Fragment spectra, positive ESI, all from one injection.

{"id": "S1", "pepmass": 680.4783, "x": [115.086, 116.071, 383.141, 439.204, 440.206, 495.266, 496.270, 497.272, 551.330, 552.331, 607.394, 608.396, 663.453, 664.457, 665.457], "intensity": [0.10, 0.03, 0.05, 0.31, 0.10, 1.00, 0.27, 0.03, 0.31, 0.12, 0.09, 0.03, 0.94, 0.41, 0.09], "annotation": ["", "", "C22H24O4P+", "C26H32O4P+", "", "C30H40O4P+", "", "", "C34H48O4P+", "", "C38H56O4P+ loss of C4H11N", "", "C42H64O4P+ loss of NH3", "", ""]}
Result: [M+NH4]+ of C42H63O4P, probably Tris(2,4-di-tert-butylphenyl)phosphate, CC(C)(C)c1ccc(OP(=O)(Oc2ccc(C(C)(C)C)cc2C(C)(C)C)Oc2ccc(C(C)(C)C)cc2C(C)(C)C)c(C(C)(C)C)c1. Likely class: Organic phosphoric acids and derivatives. Observed at 1341 s.
Structure candidates for C42H63O4P [M+NH4]+, most likely first: Tris(2,4-di-tert-butylphenyl)phosphate, CC(C)(C)c1ccc(OP(=O)(Oc2ccc(C(C)(C)C)cc2C(C)(C)C)Oc2ccc(C(C)(C)C)cc2C(C)(C)C)c(C(C)(C)C)c1: 83% | something else: 17%

{"id": "S2", "pepmass": 412.3051, "x": [81.069, 84.080, 85.101, 95.085, 102.091, 123.116, 140.143, 145.049, 202.107, 203.110, 217.951, 228.122, 228.939, 246.951, 248.944, 269.965, 283.263, 284.267, 312.253, 312.755, 313.260, 324.216, 340.322, 341.325, 412.305], "intensity": [0.29, 0.19, 0.04, 0.14, 0.44, 0.52, 0.14, 0.32, 1.00, 0.11, 0.04, 0.06, 0.05, 0.05, 0.05, 0.05, 0.59, 0.08, 0.44, 0.23, 0.05, 0.09, 0.27, 0.06, 0.85], "annotation": ["C6H9+", "C5H10N+", "C6H13+", "C7H11+", "C5H12NO+", "C9H15+", "C9H18N+", "C6H9O4+", "C9H16NO4+", "", "", "C11H18NO4+", "", "", "", "", "C18H35O2+", "", "C18H34NO3+", "", "", "C18H30NO4+ loss of C5H12O", "C21H42NO2+ loss of C2O3", "", "precursor"]}
Result: Tentative composition C23H42NO5+. Observed at 1374 s.

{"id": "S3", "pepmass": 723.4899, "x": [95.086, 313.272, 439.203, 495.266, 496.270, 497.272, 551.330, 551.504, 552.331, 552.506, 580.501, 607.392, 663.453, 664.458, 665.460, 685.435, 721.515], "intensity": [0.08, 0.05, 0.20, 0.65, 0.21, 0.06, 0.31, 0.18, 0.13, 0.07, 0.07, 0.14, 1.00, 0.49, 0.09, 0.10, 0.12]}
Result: Tentative composition C39H73NaO8P+. This ion alone may not settle the call. Some main peaks are unassigned, so the spectrum may be mixed. Observed at 1353 s.

{"id": "S4", "pepmass": 722.4896, "x": [83.086, 363.173, 383.139, 439.203, 440.206, 495.266, 496.269, 497.272, 551.328, 551.505, 552.332, 553.338, 607.391, 608.394, 663.453, 664.456, 665.459, 685.435], "intensity": [0.01, 0.02, 0.04, 0.27, 0.08, 1.00, 0.31, 0.04, 0.43, 0.03, 0.16, 0.02, 0.11, 0.04, 0.90, 0.37, 0.07, 0.04], "annotation": ["", "", "", "C26H32O4P+", "", "C30H40O4P+", "", "", "C34H48O4P+", "", "", "", "C38H56O4P+", "", "C42H64O4P+ loss of C2H5NO", "", "", ""]}
Result: Tentative composition C44H69NO5P+. Observed at 1340 s.

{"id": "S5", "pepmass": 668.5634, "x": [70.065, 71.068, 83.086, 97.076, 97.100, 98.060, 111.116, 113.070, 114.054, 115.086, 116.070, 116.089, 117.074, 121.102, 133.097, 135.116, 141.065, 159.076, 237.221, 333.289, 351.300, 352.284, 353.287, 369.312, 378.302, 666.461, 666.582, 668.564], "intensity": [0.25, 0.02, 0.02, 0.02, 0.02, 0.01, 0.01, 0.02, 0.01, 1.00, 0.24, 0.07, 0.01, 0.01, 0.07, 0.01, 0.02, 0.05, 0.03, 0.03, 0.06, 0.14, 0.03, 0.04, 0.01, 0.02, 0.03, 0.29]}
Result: C39H75N2O6+; most likely C39H74N2O6 as [M+H]+. No structure assigned. Likely class: Carboxylic acids and derivatives. The selected precursor is its M+1 isotope peak. Observed at 1339 s.

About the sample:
Organism or sample type: Burkholderia cenocepacia
Instrument: impact II
This injection: medium: M9 minimal medium; genotype: wild type; strain: J2315; method: positive mode, impact II; extract: ethyl acetate
Study: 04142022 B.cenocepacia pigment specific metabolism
